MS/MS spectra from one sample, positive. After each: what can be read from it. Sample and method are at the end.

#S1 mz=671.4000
56.0501|5 C3H6N+,70.0656|100 C4H8N+,72.0812|41 C4H10N+,74.0604|8 C3H8NO+,84.0446|14 C4H6NO+,84.0809|12 C5H10N+,86.0967|96 C5H12N+,101.0712|6 C4H9N2O+,102.0549|11 C4H8NO2+,104.0531|5,110.0715|13 C5H8N3+,116.0709|5 C5H10NO2+,120.0811|19 C8H10N+,129.1020|11,130.0504|4 C5H8NO3+,136.0760|11 C8H10NO+,143.1184|5 C7H15N2O+,169.1342|5 C9H17N2O+,171.1133|5 C8H15N2O2+,173.1292|5 C8H17N2O2+,185.1651|16 C10H21N2O+,197.1288|6 C10H17N2O2+,199.1082|23 C9H15N2O3+,199.1807|5 C11H23N2O+,201.1237|6 C9H17N2O3+,213.1605|13 C11H21N2O2+,215.1401|9 C10H19N2O3+,227.1028|28 C10H15N2O4+,229.1553|6 C11H21N2O3+,243.1337|14 C11H19N2O4+,358.1982|40 C16H28N3O6+,359.2015|5,459.2498|4
Interpretation: Ion C31H55N6O10+, likely [M+H]+ of C31H54N6O10; structure open. RT = 3.2 min

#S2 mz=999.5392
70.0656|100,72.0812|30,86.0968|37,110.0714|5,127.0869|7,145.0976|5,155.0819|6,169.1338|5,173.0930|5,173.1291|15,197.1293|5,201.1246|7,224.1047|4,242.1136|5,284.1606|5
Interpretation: Small ions: 173.1291 C8H17N2O2+, 169.1338 C9H17N2O+, 155.0819 C7H11N2O2+, 127.0869 C6H11N2O+, 86.0968 C5H12N+, 72.0812 C4H10N+, 70.0656 C4H8N+. Formula: undetermined. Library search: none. RT = 3.2 min

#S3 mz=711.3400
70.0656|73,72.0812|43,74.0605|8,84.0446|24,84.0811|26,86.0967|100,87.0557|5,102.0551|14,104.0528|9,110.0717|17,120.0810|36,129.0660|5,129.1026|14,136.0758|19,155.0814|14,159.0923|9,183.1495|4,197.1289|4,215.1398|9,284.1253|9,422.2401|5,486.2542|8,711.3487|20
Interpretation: Small ions: 159.0923 C10H11N2+, 136.0758 C8H10NO+, 120.0810 C8H10N+, 102.0551 C4H8NO2+, 86.0967 C5H12N+, 84.0811 C5H10N+, 84.0446 C4H6NO+, 74.0605 C3H8NO+, 72.0812 C4H10N+, 70.0656 C4H8N+. Formula: undetermined. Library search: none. RT = 3.2 min

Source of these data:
Sample origin: Mus musculus
Acquired on: Q Exactive
Method: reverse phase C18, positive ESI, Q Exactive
Extract: methanol-water (1:1)
Material: colon
Project: ABX 3D Mouse Plates 1-16
Keywords: 3DMouse
Repository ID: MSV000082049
